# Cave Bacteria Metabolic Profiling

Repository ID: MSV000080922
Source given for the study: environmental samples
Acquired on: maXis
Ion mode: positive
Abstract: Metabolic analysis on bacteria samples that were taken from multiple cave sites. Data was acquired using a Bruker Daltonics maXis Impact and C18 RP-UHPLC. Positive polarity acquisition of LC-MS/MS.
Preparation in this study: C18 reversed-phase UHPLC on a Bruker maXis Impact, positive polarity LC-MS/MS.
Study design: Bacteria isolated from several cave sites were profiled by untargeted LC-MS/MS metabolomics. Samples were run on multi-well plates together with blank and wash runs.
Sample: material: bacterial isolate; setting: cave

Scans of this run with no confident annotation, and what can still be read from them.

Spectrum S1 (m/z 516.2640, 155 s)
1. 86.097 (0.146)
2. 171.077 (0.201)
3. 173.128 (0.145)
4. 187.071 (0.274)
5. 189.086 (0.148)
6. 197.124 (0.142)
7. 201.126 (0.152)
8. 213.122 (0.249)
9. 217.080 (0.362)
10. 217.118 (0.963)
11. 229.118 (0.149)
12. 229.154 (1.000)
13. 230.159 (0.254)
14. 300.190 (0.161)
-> Ion formula probably C22H38N5O9+. This ion alone may not settle the call. (p = 0.68).
Fragment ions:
  229.154: C11H21N2O3+
  229.118: C10H17N2O4+
  217.118: C9H17N2O4+
  213.122: C10H17N2O3+
  197.124: C5H17N4O4+
  189.086: C7H13N2O4+
  187.071: C7H11N2O4+
  173.128: C8H17N2O2+
  171.077: C7H11N2O3+
  86.097: C5H12N+

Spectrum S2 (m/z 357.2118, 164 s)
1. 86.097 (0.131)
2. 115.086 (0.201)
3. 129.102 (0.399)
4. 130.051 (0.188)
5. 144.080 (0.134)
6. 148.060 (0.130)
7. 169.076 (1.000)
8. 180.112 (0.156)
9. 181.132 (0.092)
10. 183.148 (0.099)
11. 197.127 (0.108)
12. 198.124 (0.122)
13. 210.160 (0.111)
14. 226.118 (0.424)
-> Ion formula probably C16H29N4O5+. (p = 0.61).
Fragment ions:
  226.118: C10H16N3O3+
  210.160: C11H20N3O+
  198.124: C9H16N3O2+
  197.127: C10H17N2O2+
  183.148: C10H19N2O+
  180.112: C9H14N3O+
  169.076: C11H9N2+
  148.060: C5H10NO4+
  144.080: C10H10N+
  130.051: C5H8NO3+
  129.102: C6H13N2O+
  115.086: C5H11N2O+
  86.097: C5H12N+

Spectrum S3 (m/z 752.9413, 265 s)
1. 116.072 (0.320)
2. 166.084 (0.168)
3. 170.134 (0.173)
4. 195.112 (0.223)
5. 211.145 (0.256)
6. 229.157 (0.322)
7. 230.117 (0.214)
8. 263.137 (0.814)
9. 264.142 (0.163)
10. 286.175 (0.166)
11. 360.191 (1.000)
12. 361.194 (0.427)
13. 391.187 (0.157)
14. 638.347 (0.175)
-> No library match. No confident formula. Low-mass fragments fit 116.072 C5H10NO2+.

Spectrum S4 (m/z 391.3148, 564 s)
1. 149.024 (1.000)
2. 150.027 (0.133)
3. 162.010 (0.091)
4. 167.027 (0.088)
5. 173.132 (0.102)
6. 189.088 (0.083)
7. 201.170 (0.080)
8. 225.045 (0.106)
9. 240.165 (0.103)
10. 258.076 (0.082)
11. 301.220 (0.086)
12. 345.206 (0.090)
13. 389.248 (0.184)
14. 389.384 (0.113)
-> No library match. No confident formula.

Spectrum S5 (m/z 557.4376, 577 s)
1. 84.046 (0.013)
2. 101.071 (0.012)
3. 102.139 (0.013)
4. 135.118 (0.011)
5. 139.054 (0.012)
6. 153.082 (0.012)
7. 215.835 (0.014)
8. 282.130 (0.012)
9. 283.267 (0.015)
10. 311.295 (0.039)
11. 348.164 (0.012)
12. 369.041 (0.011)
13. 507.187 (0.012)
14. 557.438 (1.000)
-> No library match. No confident formula. Low-mass fragments fit 135.118 C10H15+, 101.071 C4H9N2O+, 84.046 C4H6NO+. Often a marker: 84.046 (glutamate or glutamine fragment); isomers are possible.

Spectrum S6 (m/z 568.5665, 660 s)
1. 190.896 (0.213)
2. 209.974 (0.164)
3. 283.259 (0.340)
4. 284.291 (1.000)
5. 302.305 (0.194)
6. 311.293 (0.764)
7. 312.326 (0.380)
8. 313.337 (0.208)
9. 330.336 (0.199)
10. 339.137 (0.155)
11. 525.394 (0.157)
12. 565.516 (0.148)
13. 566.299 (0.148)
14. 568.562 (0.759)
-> Ion formula probably C36H74NO3+. Some main peaks are unassigned, so the spectrum may be mixed.

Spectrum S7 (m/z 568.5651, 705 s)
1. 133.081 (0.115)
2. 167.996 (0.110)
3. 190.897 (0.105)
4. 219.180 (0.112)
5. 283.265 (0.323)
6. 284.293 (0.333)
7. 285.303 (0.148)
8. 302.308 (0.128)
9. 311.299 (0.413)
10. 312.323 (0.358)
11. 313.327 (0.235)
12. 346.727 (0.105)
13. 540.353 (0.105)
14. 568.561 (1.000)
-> Ion formula probably C36H74NO3+.

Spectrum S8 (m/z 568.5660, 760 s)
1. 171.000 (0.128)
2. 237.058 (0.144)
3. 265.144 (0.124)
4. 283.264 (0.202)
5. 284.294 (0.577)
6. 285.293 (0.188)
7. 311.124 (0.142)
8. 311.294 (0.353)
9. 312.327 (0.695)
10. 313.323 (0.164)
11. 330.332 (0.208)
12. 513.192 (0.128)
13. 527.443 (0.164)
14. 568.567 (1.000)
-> Ion formula probably C36H74NO3+.

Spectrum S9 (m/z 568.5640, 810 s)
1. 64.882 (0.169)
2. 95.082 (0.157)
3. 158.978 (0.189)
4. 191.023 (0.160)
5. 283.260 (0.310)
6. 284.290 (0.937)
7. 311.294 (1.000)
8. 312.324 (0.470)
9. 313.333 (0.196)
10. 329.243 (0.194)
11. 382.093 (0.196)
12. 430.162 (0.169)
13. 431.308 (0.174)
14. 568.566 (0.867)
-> Ion formula probably C36H74NO3+. Some main peaks are unassigned, so the spectrum may be mixed.
